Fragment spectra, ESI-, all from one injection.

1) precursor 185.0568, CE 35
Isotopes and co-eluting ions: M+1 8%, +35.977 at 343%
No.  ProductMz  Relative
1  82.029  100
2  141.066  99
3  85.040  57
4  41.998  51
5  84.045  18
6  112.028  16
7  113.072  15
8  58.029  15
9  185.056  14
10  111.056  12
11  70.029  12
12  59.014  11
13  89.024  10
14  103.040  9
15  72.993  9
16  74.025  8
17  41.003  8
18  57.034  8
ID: Tentatively Pyroglutamylglycine, O=C(O)CNC(=O)C1CCC(O)=N1 or a related isomer (C7H10N2O4, [M-H]-). Likely class: Carboxylic acids and derivatives. Confidence 0.58. Observed at 7.7 min.
Candidates for C7H10N2O4 [M-H]-, with the chance of each: 30% Pyroglutamylglycine, O=C(O)CNC(=O)C1CCC(O)=N1 | 70% not listed
Fragment ions: 41.003: C2HO- | 41.998: CNO- | 57.034: C3H5O- | 58.029: C2H4NO- | 59.014: C2H3O2- | 70.029: C3H4NO- | 72.993: C2HO3- | 74.025: C2H4NO2- | 82.029: C4H4NO- | 84.045: C4H6NO- | 85.040: C3H5N2O- | 89.024: C3H5O3- | 103.040: C4H7O3- | 111.056: C5H7N2O- | 112.028: C4H4N2O2-• | 113.072: C5H9N2O- | 141.066: C6H9N2O2- | 185.056: C7H9N2O4- precursor

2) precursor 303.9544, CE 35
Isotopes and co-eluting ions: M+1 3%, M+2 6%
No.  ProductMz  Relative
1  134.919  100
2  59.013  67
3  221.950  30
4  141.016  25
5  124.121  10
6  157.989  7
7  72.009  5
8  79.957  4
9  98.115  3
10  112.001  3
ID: By mass alone: 72.009 C2H2NO2-, 59.013 C2H3O2-. Observed at 7.7 min.

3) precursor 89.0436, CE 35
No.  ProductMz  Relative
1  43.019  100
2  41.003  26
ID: Tentative composition C3H6NO2-. The selected precursor is its M+1 isotope peak. Confidence 0.62. The spectrum may be mixed. Observed at 8.0 min.

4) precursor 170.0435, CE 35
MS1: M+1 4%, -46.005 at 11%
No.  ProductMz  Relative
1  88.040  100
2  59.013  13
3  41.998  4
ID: By mass alone: 88.040 C3H6NO2-, 59.013 C2H3O2-. Observed at 8.0 min.

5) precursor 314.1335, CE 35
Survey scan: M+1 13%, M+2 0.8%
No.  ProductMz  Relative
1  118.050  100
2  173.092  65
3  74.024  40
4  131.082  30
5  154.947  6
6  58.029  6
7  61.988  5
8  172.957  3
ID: By mass alone: 173.092 C7H13N2O3-, 131.082 C5H11N2O2-, 118.050 C4H8NO3-, 74.024 C2H4NO2-, 58.029 C2H4NO-. Observed at 8.1 min.

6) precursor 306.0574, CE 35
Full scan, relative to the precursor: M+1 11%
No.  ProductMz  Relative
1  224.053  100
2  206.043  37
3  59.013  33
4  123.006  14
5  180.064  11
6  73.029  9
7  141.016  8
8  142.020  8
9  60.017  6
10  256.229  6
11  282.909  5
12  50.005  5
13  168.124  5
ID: Formula candidates: C9H12N3O9- (51% of fragment height). By mass alone: 73.029 C3H5O2-, 59.013 C2H3O2-. Observed at 8.4 min.

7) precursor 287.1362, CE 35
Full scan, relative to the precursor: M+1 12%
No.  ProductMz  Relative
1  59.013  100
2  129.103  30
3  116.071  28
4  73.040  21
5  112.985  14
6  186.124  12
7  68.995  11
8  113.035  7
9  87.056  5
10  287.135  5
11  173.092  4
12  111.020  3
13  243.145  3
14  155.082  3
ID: Likely formula C11H20N4O5 ([M-H]-, ion C11H19N4O5-). Confidence 0.81. Observed at 8.4 min.
Candidates for C11H20N4O5 [M-H]-, with the chance of each: 11% CC(C)C(NC(=O)CNC(=O)CNC(=O)CN)C(=O)O (in silico) | 6% CCCC(NC(=O)CNC(=O)CNC(=O)CN)C(=O)O (in silico) | 83% not listed
Fragment ions: 59.013: C2H3O2- | 73.040: C2H5N2O- | 87.056: C3H7N2O- | 113.035: C4H5N2O2- | 116.071: C5H10NO2- | 129.103: C6H13N2O- | 173.092: C7H13N2O3- | 186.124: C8H16N3O2- | 287.135: C11H19N4O5- precursor

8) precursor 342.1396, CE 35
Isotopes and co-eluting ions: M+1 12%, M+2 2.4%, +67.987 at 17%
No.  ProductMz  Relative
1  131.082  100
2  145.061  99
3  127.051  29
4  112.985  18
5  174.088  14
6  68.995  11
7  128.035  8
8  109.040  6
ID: By mass alone: 174.088 C6H12N3O3-, 145.061 C5H9N2O3-, 131.082 C5H11N2O2-, 128.035 C5H6NO3-, 127.051 C5H7N2O2-, 109.040 C5H5N2O-. Observed at 8.7 min.

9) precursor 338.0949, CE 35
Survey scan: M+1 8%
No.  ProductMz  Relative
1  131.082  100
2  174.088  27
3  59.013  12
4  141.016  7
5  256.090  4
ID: By mass alone: 174.088 C6H12N3O3-, 131.082 C5H11N2O2-, 59.013 C2H3O2-. Observed at 8.7 min.

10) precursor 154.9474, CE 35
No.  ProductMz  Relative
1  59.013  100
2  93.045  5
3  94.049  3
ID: No annotation. The spectrum may be mixed. Observed at 8.8 min.

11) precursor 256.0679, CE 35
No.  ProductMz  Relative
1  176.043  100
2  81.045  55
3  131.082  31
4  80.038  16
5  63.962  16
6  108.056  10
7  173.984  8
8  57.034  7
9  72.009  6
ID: By mass alone: 131.082 C5H11N2O2-, 72.009 C2H2NO2-. The spectrum may be mixed. Observed at 8.8 min.

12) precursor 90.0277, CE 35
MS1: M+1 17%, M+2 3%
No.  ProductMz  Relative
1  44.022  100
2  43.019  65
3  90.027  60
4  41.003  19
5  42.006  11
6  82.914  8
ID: Composition C3H5O3-; not identified further. The selected precursor is its M+1 isotope peak. Observed at 8.8 min.

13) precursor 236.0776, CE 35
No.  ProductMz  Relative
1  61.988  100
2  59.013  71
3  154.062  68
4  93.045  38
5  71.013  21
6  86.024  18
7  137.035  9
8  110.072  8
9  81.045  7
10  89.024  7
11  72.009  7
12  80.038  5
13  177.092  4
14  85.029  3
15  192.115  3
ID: Tentative composition C8H14NO7-. Confidence 0.74. The spectrum may be mixed. Observed at 9.0 min.
Fragment ions: 59.013: C2H3O2- | 71.013: C3H3O2- | 72.009: C2H2NO2- | 86.024: C3H4NO2- | 89.024: C3H5O3-

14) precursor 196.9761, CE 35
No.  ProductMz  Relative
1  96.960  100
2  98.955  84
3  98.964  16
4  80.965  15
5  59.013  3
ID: Tentative composition C4H5O7S-. Confidence 0.73. The spectrum may be mixed. Observed at 9.3 min.
Fragment ions: 80.965: HO3S- | 96.960: HO4S-

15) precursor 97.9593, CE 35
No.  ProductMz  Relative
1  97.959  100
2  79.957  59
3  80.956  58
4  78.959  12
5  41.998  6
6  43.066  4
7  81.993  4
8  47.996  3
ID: Reads as inorganic or metal-containing ion. Confidence 0.80. Observed at 9.3 min.

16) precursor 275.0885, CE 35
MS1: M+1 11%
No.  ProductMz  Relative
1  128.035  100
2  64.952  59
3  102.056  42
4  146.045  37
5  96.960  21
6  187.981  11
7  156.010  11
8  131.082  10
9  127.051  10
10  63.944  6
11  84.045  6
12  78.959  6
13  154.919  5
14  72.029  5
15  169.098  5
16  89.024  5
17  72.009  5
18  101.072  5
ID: Neutral losses: C5H7NO3 to 146.045. By mass alone: 169.098 C8H13N2O2-, 146.045 C5H8NO4-, 131.082 C5H11N2O2-, 128.035 C5H6NO3-, 127.051 C5H7N2O2-, 102.056 C4H8NO2-, 84.045 C4H6NO-. Observed at 9.3 min.

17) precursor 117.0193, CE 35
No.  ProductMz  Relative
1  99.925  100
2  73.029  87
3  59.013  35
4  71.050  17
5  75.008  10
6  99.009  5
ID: Composition C4H5O4-; not identified further. Confidence 1.00. The spectrum may be mixed. Observed at 9.7 min.
Fragment ions: 59.013: C2H3O2- | 73.029: C3H5O2- | 75.008: C2H3O3- | 99.009: C4H3O3-

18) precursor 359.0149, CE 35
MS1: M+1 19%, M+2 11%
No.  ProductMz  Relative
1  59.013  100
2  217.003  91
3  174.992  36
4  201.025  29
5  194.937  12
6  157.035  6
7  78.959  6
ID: By mass alone: 59.013 C2H3O2-. Observed at 10.2 min.

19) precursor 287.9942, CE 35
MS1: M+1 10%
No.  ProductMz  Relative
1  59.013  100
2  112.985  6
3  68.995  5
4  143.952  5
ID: Formula candidates: C8H8N3O5P2- (47% of fragment height). By mass alone: 59.013 C2H3O2-. Observed at 11.9 min.

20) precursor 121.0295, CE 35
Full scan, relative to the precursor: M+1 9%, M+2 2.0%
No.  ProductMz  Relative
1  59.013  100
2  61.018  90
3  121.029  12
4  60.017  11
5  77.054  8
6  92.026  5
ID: Likely formula C7H6O2 ([M-H]-, ion C7H5O2-). Observed at 13.8 min.

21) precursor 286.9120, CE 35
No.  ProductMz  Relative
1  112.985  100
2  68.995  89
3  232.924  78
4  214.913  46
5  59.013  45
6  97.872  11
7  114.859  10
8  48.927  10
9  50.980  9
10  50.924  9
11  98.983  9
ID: Reads as inorganic or metal-containing ion. Confidence 0.80. Observed at 13.8 min.

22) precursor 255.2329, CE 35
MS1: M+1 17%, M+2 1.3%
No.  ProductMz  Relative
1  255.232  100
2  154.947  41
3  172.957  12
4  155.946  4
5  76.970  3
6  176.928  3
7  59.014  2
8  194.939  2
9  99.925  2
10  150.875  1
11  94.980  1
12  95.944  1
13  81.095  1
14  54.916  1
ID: Composition C16H31O2-; not identified further. Observed at 14.7 min.

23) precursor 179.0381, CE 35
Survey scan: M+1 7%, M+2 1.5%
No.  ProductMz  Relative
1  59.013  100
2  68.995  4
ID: Likely formula C6H12O4S ([M-H]-, ion C6H11O4S-). Confidence 0.71. Observed at 14.9 min.
Fragment ions: 59.013: C2H3O2-

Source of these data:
Organism: Homo sapiens
MS platform: Thermo Orbitrap Fusion Lumos Tribrid
Run details: time: day 28 after CAR T infusion; material: bone marrow serum; clinical group: leukemia, long-term responder to CD19 CAR T therapy; treatment: CD19 CAR T cell therapy; method: HILIC negative; sample source: Bone marrow serum
Data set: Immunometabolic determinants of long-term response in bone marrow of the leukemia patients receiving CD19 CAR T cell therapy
